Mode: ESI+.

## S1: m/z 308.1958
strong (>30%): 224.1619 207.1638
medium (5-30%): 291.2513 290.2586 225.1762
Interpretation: Tentative composition C16H26N3O3+. A better scan would help confirm this. Eluted at 9.9 min.

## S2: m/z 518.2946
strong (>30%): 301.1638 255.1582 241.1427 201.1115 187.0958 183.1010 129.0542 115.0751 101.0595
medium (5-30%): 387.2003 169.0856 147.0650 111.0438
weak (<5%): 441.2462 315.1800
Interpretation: Likely formula C25H40O10 ([M+NH4]+, ion C25H44NO10+). (p = 0.73). Eluted at 10.1 min.
Fragment ions: 441.2462: C23H37O8+ (loss of C2H7NO2); 387.2003: C19H31O8+; 301.1638: C15H25O6+; 255.1582: C14H23O4+; 241.1427: C13H21O4+; 201.1115: C10H17O4+; 187.0958: C9H15O4+; 183.1010: C10H15O3+; 169.0856: C9H13O3+; 147.0650: C6H11O4+; 129.0542: C6H9O3+; 115.0751: C6H11O2+; 111.0438: C6H7O2+; 101.0595: C5H9O2+

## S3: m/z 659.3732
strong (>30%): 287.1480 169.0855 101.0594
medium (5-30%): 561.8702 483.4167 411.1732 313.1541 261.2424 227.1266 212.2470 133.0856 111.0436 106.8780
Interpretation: Ranked ion formulas (unconfirmed): C35H56NaO10+ 0.19. Eluted at 10.2 min.

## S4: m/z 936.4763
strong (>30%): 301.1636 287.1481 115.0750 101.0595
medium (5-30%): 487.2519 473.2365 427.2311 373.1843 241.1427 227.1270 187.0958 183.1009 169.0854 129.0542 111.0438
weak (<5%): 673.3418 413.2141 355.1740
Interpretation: Likely formula C44H70O20 ([M+NH4]+, ion C44H74NO20+). Likely class: Carboxylic acids and derivatives. (p = 0.81). Eluted at 10.3 min.
Fragment ions: 487.2519: C24H39O10+; 473.2365: C23H37O10+; 427.2311: C22H35O8+; 373.1843: C18H29O8+; 301.1636: C15H25O6+; 287.1481: C14H23O6+; 241.1427: C13H21O4+; 227.1270: C12H19O4+; 187.0958: C9H15O4+; 183.1009: C10H15O3+; 169.0854: C9H13O3+; 129.0542: C6H9O3+; 115.0750: C6H11O2+; 111.0438: C6H7O2+; 101.0595: C5H9O2+

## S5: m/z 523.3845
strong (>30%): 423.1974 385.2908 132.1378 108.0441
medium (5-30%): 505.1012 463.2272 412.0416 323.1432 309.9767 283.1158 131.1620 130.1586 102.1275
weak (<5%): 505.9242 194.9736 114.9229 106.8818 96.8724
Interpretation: By mass alone: 132.1378 C7H18NO+, 130.1586 C8H20N+, 102.1275 C6H16N+. Eluted at 10.6 min.

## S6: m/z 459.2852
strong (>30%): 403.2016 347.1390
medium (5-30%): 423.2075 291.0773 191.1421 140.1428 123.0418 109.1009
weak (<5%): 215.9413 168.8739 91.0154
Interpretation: By mass alone: 140.1428 C9H18N+, 109.1009 C8H13+. Eluted at 10.7 min.

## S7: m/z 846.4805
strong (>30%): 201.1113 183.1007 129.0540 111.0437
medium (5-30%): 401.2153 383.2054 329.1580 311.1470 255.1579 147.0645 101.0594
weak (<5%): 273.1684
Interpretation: Tentative composition C42H72NO16+. (p = 0.75). Eluted at 10.9 min.
Fragment ions: 401.2153: C20H33O8+; 383.2054: C20H31O7+; 329.1580: C16H25O7+; 311.1470: C16H23O6+; 255.1579: C14H23O4+; 201.1113: C10H17O4+; 183.1007: C10H15O3+; 147.0645: C6H11O4+; 129.0540: C6H9O3+; 111.0437: C6H7O2+; 101.0594: C5H9O2+

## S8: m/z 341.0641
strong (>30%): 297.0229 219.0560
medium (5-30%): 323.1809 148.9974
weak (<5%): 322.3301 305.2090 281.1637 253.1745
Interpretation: Composition C18H13O7+; not identified further. A better scan would help confirm this. Some main peaks are unassigned, so the spectrum may be mixed. Eluted at 11.0 min.

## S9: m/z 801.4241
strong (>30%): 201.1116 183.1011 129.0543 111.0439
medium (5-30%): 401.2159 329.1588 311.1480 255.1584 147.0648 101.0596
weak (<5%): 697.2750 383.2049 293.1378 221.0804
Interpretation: Tentative composition C40H65O16+. (p = 0.82). Eluted at 11.0 min.
Fragment ions: 401.2159: C20H33O8+; 329.1588: C16H25O7+; 311.1480: C16H23O6+; 255.1584: C14H23O4+; 201.1116: C10H17O4+; 183.1011: C10H15O3+; 147.0648: C6H11O4+; 129.0543: C6H9O3+; 111.0439: C6H7O2+; 101.0596: C5H9O2+
Ranked candidates: (AA-BD)2 cylic, O=C1CCCCC(=O)OCCCCOC(=O)CCCCC(=O)OCCCCO1 as [2M+H]+: 0.17; O=C1CCCCC(=O)OCCCCOC(=O)CCCCC(=O)OCCCCOC(=O)CCCCC(=O)OCCCCOC(=O)CCCCC(=O)OCCCCO1 as [M+H]+: 0.11; CC1COC(=O)CCCCC(=O)OCC(C)COC(=O)CCCCC(=O)OC1 as [2M+H]+ (in silico): 0.03; CC1OC(=O)CCCCC(=O)OC(C)C(C)OC(=O)CCCCC(=O)OC1C as [2M+H]+ (in silico): 0.03; other: 0.66

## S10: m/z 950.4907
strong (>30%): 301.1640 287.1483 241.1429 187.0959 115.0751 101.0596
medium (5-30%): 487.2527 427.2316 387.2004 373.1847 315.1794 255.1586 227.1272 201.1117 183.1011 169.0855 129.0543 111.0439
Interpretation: Tentative composition C45H76NO20+. (p = 0.51). Eluted at 11.0 min.
Fragment ions: 487.2527: C24H39O10+; 427.2316: C22H35O8+; 387.2004: C19H31O8+; 373.1847: C18H29O8+; 315.1794: C16H27O6+; 301.1640: C15H25O6+; 287.1483: C14H23O6+; 255.1586: C14H23O4+; 241.1429: C13H21O4+; 227.1272: C12H19O4+; 201.1117: C10H17O4+; 187.0959: C9H15O4+; 183.1011: C10H15O3+; 169.0855: C9H13O3+; 129.0543: C6H9O3+; 115.0751: C6H11O2+; 111.0439: C6H7O2+; 101.0596: C5H9O2+

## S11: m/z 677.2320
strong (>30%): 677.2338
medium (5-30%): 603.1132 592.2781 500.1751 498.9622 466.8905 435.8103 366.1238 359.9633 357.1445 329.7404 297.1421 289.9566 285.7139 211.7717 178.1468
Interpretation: Tentative composition C35H37N2O12+. This ion alone may not settle the call. Eluted at 11.3 min.

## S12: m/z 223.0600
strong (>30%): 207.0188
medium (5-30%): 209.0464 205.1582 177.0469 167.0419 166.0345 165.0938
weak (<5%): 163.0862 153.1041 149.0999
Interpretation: Likely siloxane background ion. A better scan would help confirm this. (p = 0.93). Eluted at 11.4 min.

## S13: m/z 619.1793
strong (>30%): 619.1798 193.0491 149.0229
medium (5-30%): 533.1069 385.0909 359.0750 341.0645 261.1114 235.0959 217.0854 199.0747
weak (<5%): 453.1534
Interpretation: Ranked ion formulas (unconfirmed): C33H31O12+ 0.42. Eluted at 11.8 min.

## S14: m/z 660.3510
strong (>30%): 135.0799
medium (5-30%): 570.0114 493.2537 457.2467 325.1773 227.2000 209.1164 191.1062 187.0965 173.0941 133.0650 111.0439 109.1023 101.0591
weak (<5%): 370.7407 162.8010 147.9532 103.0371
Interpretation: Likely CC(C)(c1ccc(OCC(O)CO)cc1)c1ccc(OCC(O)COc2ccc(C(C)(C)c3ccc(OCC4CO4)cc3)cc2)cc1 (C39H46O8, [M+NH4]+). Likely class: Benzene and substituted derivatives. (p = 0.74). Eluted at 12.2 min.
Fragment ions: 325.1773: C21H25O3+; 227.2000: C14H27O2+; 209.1164: C12H17O3+ (piece *C(C)(C)c1ccc(OCC(O)CO)cc1); 191.1062: C12H15O2+ (piece *C(C)(C)c1ccc(OCC2CO2)cc1); 187.0965: C9H15O4+; 135.0799: C9H11O+; 133.0650: C9H9O+; 111.0439: C6H7O2+; 101.0591: C5H9O2+
Ranked candidates for C39H46O8 [M+NH4]+: CC(C)(c1ccc(OCC(O)CO)cc1)c1ccc(OCC(O)COc2ccc(C(C)(C)c3ccc(OCC4CO4)cc3)cc2)cc1: 0.74; other: 0.26

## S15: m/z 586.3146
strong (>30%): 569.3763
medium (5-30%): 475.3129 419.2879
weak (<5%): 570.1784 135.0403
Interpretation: Composition C36H44NO6+; not identified further. A better scan would help confirm this. Some main peaks are unassigned, so the spectrum may be mixed. Eluted at 12.3 min.

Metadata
Species: Homo sapiens
Instrument: LTQ Orbitrap Velos
Study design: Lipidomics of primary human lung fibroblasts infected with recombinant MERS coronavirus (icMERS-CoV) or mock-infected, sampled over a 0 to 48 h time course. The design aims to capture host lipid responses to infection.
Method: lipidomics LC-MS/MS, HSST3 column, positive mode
Time: 0 h
Treatment: icMERS-CoV infection
Material: primary lung fibroblasts
Title: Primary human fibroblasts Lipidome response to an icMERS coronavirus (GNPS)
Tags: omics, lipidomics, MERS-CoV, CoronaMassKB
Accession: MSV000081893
